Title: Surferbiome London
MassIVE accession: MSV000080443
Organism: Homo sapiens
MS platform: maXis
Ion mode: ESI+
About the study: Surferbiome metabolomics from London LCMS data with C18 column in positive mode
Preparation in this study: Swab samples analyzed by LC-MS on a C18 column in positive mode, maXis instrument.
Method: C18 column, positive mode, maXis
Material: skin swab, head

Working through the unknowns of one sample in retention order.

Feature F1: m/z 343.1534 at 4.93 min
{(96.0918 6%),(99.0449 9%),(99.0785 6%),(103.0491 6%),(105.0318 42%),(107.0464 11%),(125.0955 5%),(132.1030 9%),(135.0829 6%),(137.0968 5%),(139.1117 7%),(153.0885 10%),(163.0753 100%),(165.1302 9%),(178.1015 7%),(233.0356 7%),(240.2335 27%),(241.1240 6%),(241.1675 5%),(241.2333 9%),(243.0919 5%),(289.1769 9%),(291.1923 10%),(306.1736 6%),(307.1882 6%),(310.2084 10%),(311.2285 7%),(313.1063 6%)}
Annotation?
Likely Di(propylene glycol) dibenzoate, CC(COCC(C)OC(=O)c1ccccc1)OC(=O)c1ccccc1 or a close isomer (C20H22O5, [M+H]+). Much of the strong signal is not assigned to this ion.

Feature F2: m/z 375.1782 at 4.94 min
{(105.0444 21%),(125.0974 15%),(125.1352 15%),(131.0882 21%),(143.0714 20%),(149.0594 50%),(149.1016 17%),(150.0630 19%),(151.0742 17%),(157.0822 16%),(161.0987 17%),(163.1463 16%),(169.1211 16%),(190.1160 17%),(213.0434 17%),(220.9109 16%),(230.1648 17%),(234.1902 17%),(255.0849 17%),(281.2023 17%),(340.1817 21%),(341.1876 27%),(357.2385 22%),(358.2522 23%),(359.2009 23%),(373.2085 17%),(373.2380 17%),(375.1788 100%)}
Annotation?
Best ion formula, uncertain: C19H28NaO6+. Another ion of the same compound would help confirm this.

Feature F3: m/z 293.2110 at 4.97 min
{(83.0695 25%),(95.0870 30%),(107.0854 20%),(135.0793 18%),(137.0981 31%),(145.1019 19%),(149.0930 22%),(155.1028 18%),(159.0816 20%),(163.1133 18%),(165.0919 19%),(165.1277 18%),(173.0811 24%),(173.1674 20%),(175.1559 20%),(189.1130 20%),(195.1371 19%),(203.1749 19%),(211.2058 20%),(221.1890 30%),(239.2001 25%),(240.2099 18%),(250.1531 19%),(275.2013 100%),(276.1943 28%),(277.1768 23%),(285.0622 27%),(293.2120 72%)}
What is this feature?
Best ion formula, uncertain: C18H29O3+.

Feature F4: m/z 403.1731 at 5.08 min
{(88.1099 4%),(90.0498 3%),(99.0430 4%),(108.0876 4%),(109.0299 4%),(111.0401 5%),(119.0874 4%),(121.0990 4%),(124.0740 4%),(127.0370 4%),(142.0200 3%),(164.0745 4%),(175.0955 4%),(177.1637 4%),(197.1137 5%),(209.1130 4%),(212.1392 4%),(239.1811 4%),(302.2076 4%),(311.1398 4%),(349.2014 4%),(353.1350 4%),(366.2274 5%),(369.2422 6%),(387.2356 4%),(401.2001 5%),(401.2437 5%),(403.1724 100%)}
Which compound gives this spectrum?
Best ion formula, uncertain: C20H28NaO7+.

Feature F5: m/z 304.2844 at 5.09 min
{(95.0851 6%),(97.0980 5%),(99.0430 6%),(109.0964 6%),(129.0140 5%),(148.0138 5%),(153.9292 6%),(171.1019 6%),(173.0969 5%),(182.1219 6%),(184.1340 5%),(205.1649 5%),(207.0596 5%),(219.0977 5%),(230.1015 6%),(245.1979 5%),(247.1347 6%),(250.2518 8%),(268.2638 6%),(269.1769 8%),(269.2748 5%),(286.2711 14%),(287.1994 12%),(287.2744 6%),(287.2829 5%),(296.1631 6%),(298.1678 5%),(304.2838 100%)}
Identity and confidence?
Best ion formula, uncertain: C17H38NO3+. A better scan would help confirm this.

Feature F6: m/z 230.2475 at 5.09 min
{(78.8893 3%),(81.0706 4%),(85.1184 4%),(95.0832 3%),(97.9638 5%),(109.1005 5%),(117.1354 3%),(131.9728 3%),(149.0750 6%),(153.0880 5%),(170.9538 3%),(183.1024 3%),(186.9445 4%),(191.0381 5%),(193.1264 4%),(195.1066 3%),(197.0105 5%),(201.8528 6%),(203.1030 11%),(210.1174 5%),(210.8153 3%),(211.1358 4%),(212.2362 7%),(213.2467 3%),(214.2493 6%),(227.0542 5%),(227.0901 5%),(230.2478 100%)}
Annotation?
Best ion formula, uncertain: C14H32NO+.

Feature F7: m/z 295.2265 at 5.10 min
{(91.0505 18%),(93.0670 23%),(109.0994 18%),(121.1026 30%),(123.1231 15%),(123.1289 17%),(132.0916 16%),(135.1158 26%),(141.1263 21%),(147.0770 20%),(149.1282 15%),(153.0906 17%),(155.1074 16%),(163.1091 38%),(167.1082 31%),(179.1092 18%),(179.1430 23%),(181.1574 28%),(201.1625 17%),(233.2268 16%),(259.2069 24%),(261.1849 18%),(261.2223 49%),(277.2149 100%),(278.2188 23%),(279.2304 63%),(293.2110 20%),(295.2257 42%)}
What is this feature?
Ion formula C18H31O3+; adduct and structure open.

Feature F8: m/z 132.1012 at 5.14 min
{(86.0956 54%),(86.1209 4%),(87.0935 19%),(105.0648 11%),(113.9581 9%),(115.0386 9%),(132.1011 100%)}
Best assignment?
[M+H]+ of C6H13NO2; a weak lead is Leucine, CC(C)CC(N)C(=O)O or something close to it. Class: Carboxylic acids and derivatives. A better scan would help confirm this.
Peak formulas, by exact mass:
132.1011 C6H14NO2+ precursor
86.0956 C5H12N+
Ranked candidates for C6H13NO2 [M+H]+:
Leucine, CC(C)CC(N)C(=O)O 52%
Isoleucine, CCC(C)C(N)C(=O)O 5%
not listed 43%

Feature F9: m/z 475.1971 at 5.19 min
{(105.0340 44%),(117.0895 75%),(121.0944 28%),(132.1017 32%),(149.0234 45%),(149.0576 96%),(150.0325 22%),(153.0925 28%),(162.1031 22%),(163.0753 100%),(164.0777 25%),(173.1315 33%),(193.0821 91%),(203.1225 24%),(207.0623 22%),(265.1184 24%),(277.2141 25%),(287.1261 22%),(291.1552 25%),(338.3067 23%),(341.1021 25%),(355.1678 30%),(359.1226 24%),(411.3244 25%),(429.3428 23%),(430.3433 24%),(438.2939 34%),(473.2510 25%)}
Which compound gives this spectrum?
By mass alone: 173.1315 C13H17+, 132.1017 C6H14NO2+.

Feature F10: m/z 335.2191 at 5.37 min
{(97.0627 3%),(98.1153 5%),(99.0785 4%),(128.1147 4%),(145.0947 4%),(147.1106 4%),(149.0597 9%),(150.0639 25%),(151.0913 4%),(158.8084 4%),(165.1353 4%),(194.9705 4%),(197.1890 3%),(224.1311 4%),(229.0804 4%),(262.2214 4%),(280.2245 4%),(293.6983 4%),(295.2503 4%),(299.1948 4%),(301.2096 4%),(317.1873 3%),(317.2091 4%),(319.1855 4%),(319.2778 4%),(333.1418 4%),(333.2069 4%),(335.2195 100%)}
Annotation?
Best ion formula, uncertain: C18H32NaO4+.

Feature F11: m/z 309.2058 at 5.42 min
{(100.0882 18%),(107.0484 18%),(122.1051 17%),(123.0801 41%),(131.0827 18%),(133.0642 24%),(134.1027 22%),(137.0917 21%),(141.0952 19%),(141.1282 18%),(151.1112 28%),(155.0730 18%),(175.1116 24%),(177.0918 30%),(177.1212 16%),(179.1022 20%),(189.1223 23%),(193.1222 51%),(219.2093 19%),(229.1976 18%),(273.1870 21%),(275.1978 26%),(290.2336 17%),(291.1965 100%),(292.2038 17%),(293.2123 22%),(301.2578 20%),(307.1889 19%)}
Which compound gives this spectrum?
Best ion formula, uncertain: C18H29O4+.

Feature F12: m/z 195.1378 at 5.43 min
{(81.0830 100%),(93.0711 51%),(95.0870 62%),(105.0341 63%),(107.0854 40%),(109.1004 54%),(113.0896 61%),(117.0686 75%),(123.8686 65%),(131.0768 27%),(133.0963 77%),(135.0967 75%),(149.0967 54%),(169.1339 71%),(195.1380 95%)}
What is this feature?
Likely formula C12H18O2 ([M+H]+, ion C12H19O2+).

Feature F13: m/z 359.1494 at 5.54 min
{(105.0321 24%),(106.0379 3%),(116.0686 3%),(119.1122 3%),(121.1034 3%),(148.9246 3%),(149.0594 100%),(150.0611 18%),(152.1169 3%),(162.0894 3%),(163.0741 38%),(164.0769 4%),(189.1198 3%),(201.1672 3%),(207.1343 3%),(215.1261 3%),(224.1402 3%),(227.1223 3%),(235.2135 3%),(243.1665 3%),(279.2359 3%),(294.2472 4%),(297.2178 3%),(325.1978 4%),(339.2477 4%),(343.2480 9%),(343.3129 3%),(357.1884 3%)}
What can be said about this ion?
Likely Triethylene glycol dibenzoate, O=C(OCCOCCOCCOC(=O)c1ccccc1)c1ccccc1 (C20H22O6, [M+H]+).
Peak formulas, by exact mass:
163.0741 C10H11O2+
149.0594 C9H9O2+
105.0321 C7H5O+ benzoyl
Ranked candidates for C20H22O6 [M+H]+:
Triethylene glycol dibenzoate, O=C(OCCOCCOCCOC(=O)c1ccccc1)c1ccccc1 80%
not listed 20%

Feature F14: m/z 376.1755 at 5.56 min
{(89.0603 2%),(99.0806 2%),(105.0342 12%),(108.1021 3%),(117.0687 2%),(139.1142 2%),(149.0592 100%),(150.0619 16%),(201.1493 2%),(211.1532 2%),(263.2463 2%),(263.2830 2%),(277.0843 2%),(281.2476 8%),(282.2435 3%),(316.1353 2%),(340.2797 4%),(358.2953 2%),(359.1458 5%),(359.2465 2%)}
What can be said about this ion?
Best ion formula, uncertain: C20H26NO6+. Another ion of the same compound would help confirm this.
Peak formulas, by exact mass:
359.1458 C20H23O6+
149.0592 C9H9O2+

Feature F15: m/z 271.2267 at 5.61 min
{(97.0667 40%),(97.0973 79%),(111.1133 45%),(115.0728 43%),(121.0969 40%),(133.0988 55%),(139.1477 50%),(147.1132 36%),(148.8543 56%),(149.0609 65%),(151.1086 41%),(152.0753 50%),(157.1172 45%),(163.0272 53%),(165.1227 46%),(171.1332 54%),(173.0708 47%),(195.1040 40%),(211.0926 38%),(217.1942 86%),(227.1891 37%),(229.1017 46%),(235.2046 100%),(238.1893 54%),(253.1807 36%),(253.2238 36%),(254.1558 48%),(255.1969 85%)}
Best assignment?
Best ion formula, uncertain: C16H31O3+. Much of the strong signal is not assigned to this ion.
